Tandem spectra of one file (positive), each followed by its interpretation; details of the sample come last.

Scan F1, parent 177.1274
strong (>30%): 177.128 [C12H17O+ precursor]
medium (5-30%): 149.023 159.117 [C12H15+] 149.096 [C10H13O+] 59.049 [C3H7O+] 131.086 [C10H11+]
weak (<5%): 121.101 [C9H13+] 117.070 [C9H9+] 119.086 [C9H11+] 159.081 135.117 [C10H15+] 107.086 [C8H11+] 93.070 [C7H9+] 101.060 133.101 [C10H13+] 135.081 [C9H11O+] 91.054 [C7H7+] 149.132 [C11H17+] 121.065 [C8H9O+] 81.070 [C6H9+] 79.054 95.086
What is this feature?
Ion formula C12H17O+; adduct and structure open. Retention time: 19.2 min.

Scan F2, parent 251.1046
strong (>30%): 219.138 95.086 [C7H11+] 123.081 [C8H11O+] 173.133 191.143 195.102 155.107 [C9H15O2+] 237.089 [C11H18KO3+] 59.049 [C3H7O+] 233.142
medium (5-30%): 121.101 [C9H13+] 191.083 [C10H16KO+] 209.118 191.107 233.156 81.070 [C6H9+] 135.117 [C10H15+] 163.112 [C11H15O+] 109.101 [C8H13+] 145.101 [C11H13+] 135.081 [C9H11O+] 133.101 [C10H13+]
Best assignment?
Ion formula probably C12H20KO3+. Another ion of the same compound would help confirm this. Retention time: 19.3 min.

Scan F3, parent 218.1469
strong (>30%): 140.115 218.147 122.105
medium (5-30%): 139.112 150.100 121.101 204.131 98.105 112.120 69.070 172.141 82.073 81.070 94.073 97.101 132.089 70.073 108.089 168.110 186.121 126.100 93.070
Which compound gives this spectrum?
Ion formula C11H21O4+; adduct and structure open. The selected precursor is its M+1 isotope peak. Retention time: 19.5 min.

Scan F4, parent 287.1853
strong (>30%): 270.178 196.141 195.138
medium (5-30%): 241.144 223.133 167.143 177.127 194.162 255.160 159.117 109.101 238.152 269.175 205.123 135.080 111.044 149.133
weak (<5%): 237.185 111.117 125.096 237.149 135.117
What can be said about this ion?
C15H27O5+; most likely C15H26O5 as [M+H]+. No structure assigned. Some main peaks are unassigned, so the spectrum may be mixed. Retention time: 19.5 min.

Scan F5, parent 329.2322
strong (>30%): 265.180 [C16H25O3+] 137.096 [C9H13O+] 98.984 279.196 [C17H27O3+] 109.101 [C8H13+] 95.086 [C7H11+] 109.065 [C7H9O+] 201.149 [C11H21O3+] 123.081 [C8H11O+] 113.060 [C6H9O2+]
medium (5-30%): 247.170 [C16H23O2+] 119.086 [C9H11+] 81.070 [C6H9+] 297.149 135.117 [C10H15+] 261.185 [C17H25O2+] 269.154 169.123 [C10H17O2+] 174.993 187.133 [C10H19O3+] 133.101 [C10H13+] 145.101 [C11H13+]
Best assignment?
C18H33O5+; most likely C18H32O5 as [M+H]+. No structure assigned. Retention time: 19.5 min.

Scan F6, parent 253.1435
strong (>30%): 221.154 119.086 [C9H11+] 133.101 [C10H13+] 239.128 [C13H19O4+] 253.143 [C14H21O4+ precursor]
medium (5-30%): 175.148 [C13H19+] 203.143 239.164 193.159 161.096 [C11H13O+] 193.122 [C12H17O2+] 123.080 [C8H11O+] 95.086 [C7H11+] 221.118 [C13H17O3+] 235.169 109.101 [C8H13+] 137.096 [C9H13O+] 179.143 [C12H19O+] 185.133 161.133 [C12H17+] 147.117 [C11H15+] 179.107 [C11H15O2+]
Identity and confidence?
Ion formula C14H21O4+; adduct and structure open. Retention time: 19.3 min.

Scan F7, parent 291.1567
strong (>30%): 291.157 [C15H24NaO4+ precursor] 273.185
medium (5-30%): 217.144 [C11H21O4+] 245.190 277.123 121.101 [C9H13+] 161.096 [C11H13O+] 231.138 [C15H19O2+] 259.133 133.101 [C10H13+] 139.112 [C9H15O+] 217.123 [C14H17O2+] 145.101 [C11H13+] 119.086 [C9H11+] 171.117 [C13H15+] 107.086 [C8H11+] 147.081 [C10H11O+] 213.127 [C15H17O+] 175.112 [C12H15O+]
weak (<5%): 149.097 [C10H13O+] 61.040 131.085 [C10H11+]
What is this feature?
Ion formula probably C15H24NaO4+. Another ion of the same compound would help confirm this. Retention time: 19.5 min.

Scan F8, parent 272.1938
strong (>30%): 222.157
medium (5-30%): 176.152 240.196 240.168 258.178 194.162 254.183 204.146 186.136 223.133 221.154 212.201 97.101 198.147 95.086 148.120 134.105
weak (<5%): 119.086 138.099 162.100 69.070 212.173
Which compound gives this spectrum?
Losses from the precursor: H2O to 254.183, CH4O to 240.168. Retention time: 19.4 min.

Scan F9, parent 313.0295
strong (>30%): 281.004 [C6H11NaO9P+] 126.104 253.009 [C5H11NaO8P+] 97.065 [C6H9O+] 281.139
medium (5-30%): 183.102 107.086 154.099 169.050 153.091 93.070 [C7H9+] 281.174 221.154 125.096 263.164 151.076 84.057 253.159 133.101 235.170 125.060 [C7H9O2+] 119.086
What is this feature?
Ion formula probably C7H15NaO10P+. This spectrum alone may not be enough to confirm it. Retention time: 19.4 min.
Structure candidates for C7H15O10P [M+Na]+, most likely first: Sedoheptulose 7-phosphate, O=C(CO)C(O)C(O)C(O)C(O)COP(=O)(O)O: 23%; O=P(O)(O)OCC1OC(O)(CO)C(O)C(O)C1O: 8%; glycero-manno-heptose 7-phosphate, O=P(O)(O)OCC(O)C1OC(O)C(O)C(O)C1O: 4%; O=P(O)(O)OC1C(O)OC(C(O)CO)C(O)C1O: 4%; O=P(O)(O)OCC(O)C1OC(O)(CO)C(O)C1O: 3%; other: 58%

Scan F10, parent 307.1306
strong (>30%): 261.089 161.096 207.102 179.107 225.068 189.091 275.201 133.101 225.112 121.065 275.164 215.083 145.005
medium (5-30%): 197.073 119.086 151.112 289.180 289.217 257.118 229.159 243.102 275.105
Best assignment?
Probably not a sample metabolite as such: calcium adduct ion, CaC11H25NO6+. Retention time: 19.3 min.

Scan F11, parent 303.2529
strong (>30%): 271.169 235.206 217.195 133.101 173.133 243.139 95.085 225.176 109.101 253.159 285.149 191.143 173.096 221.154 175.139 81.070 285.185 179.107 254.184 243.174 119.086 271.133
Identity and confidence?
C17H35O4+; most likely C17H34O4 as [M+H]+. No structure assigned. Retention time: 19.2 min.

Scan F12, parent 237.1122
strong (>30%): 163.039 [C9H7O3+] 149.023 [C8H5O3+]
weak (<5%): 205.122
Best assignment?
Likely Butyl methyl phthalate, CCCCOC(=O)c1ccccc1C(=O)OC or a close isomer (C13H16O4, [M+H]+). Class: Benzene and substituted derivatives. Retention time: 19.3 min.
Structure candidates for C13H16O4 [M+H]+, most likely first: Butyl methyl phthalate, CCCCOC(=O)c1ccccc1C(=O)OC: 73%; other: 27%

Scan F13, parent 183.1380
strong (>30%): 105.034 137.133 [C10H17+] 95.086 [C7H11+] 81.070 [C6H9+] 183.138 [C11H19O2+ precursor] 155.143 [C10H19O+] 125.096 [C8H13O+] 123.117 [C9H15+] 109.101 [C8H13+] 97.101 [C7H13+] 83.086 [C6H11+] 57.070 [C4H9+] 123.081 [C8H11O+] 165.128 [C11H17O+]
medium (5-30%): 69.070 [C5H9+] 55.055 [C4H7+] 99.044 [C5H7O2+] 109.065 [C7H9O+] 85.065 [C5H9O+] 151.112 [C10H15O+] 67.054 [C5H7+] 147.117 [C11H15+]
Identity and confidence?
Ion formula C11H19O2+; adduct and structure open. Retention time: 19.2 min.

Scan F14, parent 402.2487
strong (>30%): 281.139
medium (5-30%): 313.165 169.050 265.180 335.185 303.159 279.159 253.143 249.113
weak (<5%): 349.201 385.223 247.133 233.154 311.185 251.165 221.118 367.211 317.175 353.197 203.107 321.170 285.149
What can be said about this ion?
C20H36NO7+; most likely C20H32O7 as [M+NH4]+. No structure assigned. Some main peaks are unassigned, so the spectrum may be mixed. Retention time: 19.4 min.

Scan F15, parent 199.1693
strong (>30%): 111.117 [C8H15+] 69.070 [C5H9+] 181.122 149.096 121.101 [C9H13+] 139.112 [C9H15O+] 131.086
medium (5-30%): 167.107 93.070 [C7H9+] 97.029 125.060 121.065 79.054 [C6H7+] 55.055 [C4H7+] 81.070 [C6H9+] 111.044 107.086 [C8H11+] 97.101 [C7H13+] 113.060 [C6H9O2+] 83.086 [C6H11+] 95.086 [C7H11+] 97.065 [C6H9O+]
What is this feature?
C12H23O2+; most likely C12H22O2 as [M+H]+. No structure assigned. Retention time: 19.2 min.
Structure candidates for C12H22O2 [M+H]+, most likely first: 7-Hexyloxepan-2-one, CCCCCCC1CCCCC(=O)O1: 9%; [(3R)-3,7-dimethyloct-7-enyl] acetate, C=C(C)CCCC(C)CCOC(C)=O: 7%; 4-(2,2,3-trimethylcyclopentyl)butanoic acid, CC1CCC(CCCC(=O)O)C1(C)C: 3%; other: 81%

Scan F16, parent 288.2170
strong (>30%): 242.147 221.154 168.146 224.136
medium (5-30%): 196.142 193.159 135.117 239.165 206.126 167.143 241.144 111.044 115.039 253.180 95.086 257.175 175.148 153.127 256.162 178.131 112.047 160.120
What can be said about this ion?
C15H30NO4+; most likely C15H26O4 as [M+NH4]+. No structure assigned. Some main peaks are unassigned, so the spectrum may be mixed. Retention time: 19.1 min.

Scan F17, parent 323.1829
strong (>30%): 323.183 [C16H28NaO5+ precursor] 273.185 291.196
medium (5-30%): 305.211 245.190 119.086 [C9H11+] 161.096 [C11H13O+] 133.101 [C10H13+] 131.086 [C10H11+] 171.117 [C13H15+] 145.101 [C11H13+] 207.138 [C13H19O2+] 123.081 [C8H11O+] 175.112 [C12H15O+] 291.159 121.101 [C9H13+] 147.117 [C11H15+] 193.122 [C12H17O2+] 149.096 [C10H13O+] 135.081 [C9H11O+] 93.070 [C7H9+] 255.175
Which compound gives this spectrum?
Ion formula probably C16H28NaO5+. Retention time: 19.2 min.

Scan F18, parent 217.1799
strong (>30%): 125.096 203.128 111.117 [C8H15+] 139.112 [C9H15O+] 97.101 [C7H13+] 69.070 [C5H9+] 107.086 [C8H11+]
medium (5-30%): 171.138 [C10H19O2+] 135.081 149.096 153.091 121.101 [C9H13+] 157.122 [C9H17O2+] 83.086 [C6H11+] 173.081 155.070 55.055 [C4H7+] 167.107 93.070 [C7H9+] 185.117 81.070 [C6H9+] 181.122
Identity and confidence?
C12H25O3+; most likely C12H24O3 as [M+H]+. No structure assigned. Retention time: 19.2 min.

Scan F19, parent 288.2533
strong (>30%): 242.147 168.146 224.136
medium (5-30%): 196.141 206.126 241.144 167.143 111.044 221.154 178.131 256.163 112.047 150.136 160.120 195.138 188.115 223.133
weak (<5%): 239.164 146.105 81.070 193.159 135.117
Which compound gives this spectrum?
Ion formula C16H34NO3+; adduct and structure open. A better scan would help confirm this. Some main peaks are unassigned, so the spectrum may be mixed. Retention time: 19.1 min.

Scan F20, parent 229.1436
strong (>30%): 161.133 151.148 [C11H19+] 95.086 [C7H11+] 215.164
medium (5-30%): 179.143 109.101 [C8H13+] 121.101 [C9H13+] 197.154 137.096 [C9H13O+] 81.070 [C6H9+] 105.070 [C8H9+] 119.086 [C9H11+] 69.070 [C5H9+] 133.101 [C10H13+] 83.086 [C6H11+] 137.133 [C10H17+] 135.117 [C10H15+] 169.159 179.107 [C11H15O2+] 183.174 151.112 [C10H15O+] 107.086 [C8H11+]
Which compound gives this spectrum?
C12H21O4+; most likely C12H20O4 as [M+H]+. No structure assigned. Retention time: 19.4 min.

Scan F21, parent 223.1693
strong (>30%): 73.065 [C4H9O+] 173.133 [C13H17+] 149.023 95.086 [C7H11+] 67.054 [C5H7+] 81.070 [C6H9+] 191.143 [C13H19O+] 145.101 [C11H13+] 149.133 [C11H17+] 131.086 191.107
medium (5-30%): 107.086 [C8H11+] 177.055 223.169 [C14H23O2+ precursor] 147.117 [C11H15+] 163.112 [C11H15O+] 105.070 [C8H9+] 93.070 [C7H9+] 121.101 [C9H13+] 109.101 [C8H13+] 205.122 163.148 [C12H19+]
Identity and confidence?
C14H23O2+; most likely C14H22O2 as [M+H]+. No structure assigned. Retention time: 19.4 min.

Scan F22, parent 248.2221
strong (>30%): 217.144 181.159 [C12H21O+] 163.148 [C12H19+] 139.112 171.138 [C10H19O2+] 199.169 [C12H23O2+]
medium (5-30%): 111.117 [C8H15+] 121.101 [C9H13+] 213.185 [C13H25O2+] 231.195 [C13H27O3+] 97.101 [C7H13+] 107.085 [C8H11+] 69.070 [C5H9+] 149.096 81.070 [C6H9+] 231.160 167.107 83.086 [C6H11+] 97.065 [C6H9O+] 199.134 125.096 [C8H13O+] 95.086 [C7H11+]
Identity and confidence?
C13H30NO3+; most likely C13H26O3 as [M+NH4]+. No structure assigned. Retention time: 19.3 min.

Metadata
Listed for the study as a whole: Synechococcus, environmental samples
Mass spectrometer: Q Exactive HF
Preparation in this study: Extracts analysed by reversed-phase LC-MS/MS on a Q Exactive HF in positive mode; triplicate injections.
This injection: method: positive mode LC-MS/MS, Q Exactive HF
Data set: DOM Interlab-LCMS 2021 - Lab24
